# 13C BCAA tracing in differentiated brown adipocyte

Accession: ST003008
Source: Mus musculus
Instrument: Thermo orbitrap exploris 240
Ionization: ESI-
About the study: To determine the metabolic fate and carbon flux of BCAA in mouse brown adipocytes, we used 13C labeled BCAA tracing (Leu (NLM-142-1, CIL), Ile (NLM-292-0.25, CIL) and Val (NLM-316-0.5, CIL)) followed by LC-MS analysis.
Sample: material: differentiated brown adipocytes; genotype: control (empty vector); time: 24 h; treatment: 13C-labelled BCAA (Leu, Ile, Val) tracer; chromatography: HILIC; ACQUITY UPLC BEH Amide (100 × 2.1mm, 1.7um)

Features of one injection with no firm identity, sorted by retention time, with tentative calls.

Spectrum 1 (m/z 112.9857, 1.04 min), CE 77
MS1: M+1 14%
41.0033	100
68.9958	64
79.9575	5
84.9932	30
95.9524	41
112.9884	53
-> Precursor loses CO2 to 68.9958. Fragments with one fitting formula: 41.0033 C2HO-.

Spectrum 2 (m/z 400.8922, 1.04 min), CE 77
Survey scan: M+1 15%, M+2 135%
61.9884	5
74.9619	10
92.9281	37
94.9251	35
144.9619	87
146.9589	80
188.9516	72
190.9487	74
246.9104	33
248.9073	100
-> Reads as inorganic or metal-containing ion.

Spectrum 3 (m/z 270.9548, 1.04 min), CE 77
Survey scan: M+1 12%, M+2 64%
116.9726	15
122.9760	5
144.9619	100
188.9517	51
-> Likely formula C8H6Cl2O2 ([M-H+HCOONa]-, ion C9H6Cl2NaO4-). Another ion of the same compound would help confirm this.

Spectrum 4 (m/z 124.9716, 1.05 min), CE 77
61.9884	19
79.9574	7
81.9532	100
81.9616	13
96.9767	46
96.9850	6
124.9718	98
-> Reads as inorganic or metal-containing ion.

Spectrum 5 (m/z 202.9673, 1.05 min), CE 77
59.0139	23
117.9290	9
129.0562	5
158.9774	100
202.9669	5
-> Likely formula C8H6Cl2O2 ([M-H]-, ion C8H5Cl2O2-). A better scan would help confirm this. The spectrum may be mixed.
Possible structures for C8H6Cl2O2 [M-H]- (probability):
- 2-(3,4-dichlorophenyl)acetic acid, O=C(O)Cc1ccc(Cl)c(Cl)c1 (0.21)
- 2-chloro-6-(chloromethyl)benzoic acid, O=C(O)c1c(Cl)cccc1CCl (0.07)
- 2-(2,6-dichlorophenyl)acetic acid, O=C(O)Cc1c(Cl)cccc1Cl (0.04)
- other (0.68)

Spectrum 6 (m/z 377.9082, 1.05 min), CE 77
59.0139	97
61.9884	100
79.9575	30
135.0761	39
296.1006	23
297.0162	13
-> Reads as inorganic or metal-containing ion. A better scan would help confirm this.

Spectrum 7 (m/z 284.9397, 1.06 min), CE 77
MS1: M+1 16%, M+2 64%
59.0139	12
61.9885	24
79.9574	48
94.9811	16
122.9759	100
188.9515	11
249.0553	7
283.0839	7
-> Best ion formula, uncertain: C8H7Cl2O5S-.

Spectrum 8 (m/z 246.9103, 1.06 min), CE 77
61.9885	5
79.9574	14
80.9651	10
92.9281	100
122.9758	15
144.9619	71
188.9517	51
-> Reads as inorganic or metal-containing ion.

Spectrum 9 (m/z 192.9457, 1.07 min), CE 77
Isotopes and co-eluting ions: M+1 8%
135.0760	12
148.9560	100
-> Reads as inorganic or metal-containing ion.

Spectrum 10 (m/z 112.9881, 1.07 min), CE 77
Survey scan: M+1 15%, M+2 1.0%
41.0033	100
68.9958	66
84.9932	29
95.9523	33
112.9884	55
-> Precursor loses CO to 84.9932. Fragments with one fitting formula: 41.0033 C2HO-.

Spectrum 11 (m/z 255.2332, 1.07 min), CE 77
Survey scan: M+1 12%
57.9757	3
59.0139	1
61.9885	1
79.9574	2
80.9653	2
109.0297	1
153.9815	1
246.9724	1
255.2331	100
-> The ion is C16H31O2-. A better scan would help confirm this.

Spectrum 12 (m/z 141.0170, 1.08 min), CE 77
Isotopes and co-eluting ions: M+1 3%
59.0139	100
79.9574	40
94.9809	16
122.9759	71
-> Reads as inorganic or metal-containing ion.

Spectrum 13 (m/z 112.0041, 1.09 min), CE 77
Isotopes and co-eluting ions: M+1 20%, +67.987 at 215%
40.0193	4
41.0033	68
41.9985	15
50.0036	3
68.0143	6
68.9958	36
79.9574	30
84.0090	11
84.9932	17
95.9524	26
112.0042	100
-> Precursor loses HCN to 84.9932, CO to 84.0090. Fragments with one fitting formula: 84.0090 C3H2NO2-, 68.0143 C3H2NO-, 41.0033 C2HO-.

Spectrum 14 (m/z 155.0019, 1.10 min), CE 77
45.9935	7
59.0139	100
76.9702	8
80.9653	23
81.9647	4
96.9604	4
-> Tentatively Methanesulfonic acid, CS(=O)(=O)O (CH4O3S, [M+CH3COO]-). Another ion of the same compound would help confirm this.

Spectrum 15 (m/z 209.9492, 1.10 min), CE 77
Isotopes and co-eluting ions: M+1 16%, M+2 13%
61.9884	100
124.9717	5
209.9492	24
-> Reads as inorganic or metal-containing ion. A better scan would help confirm this.
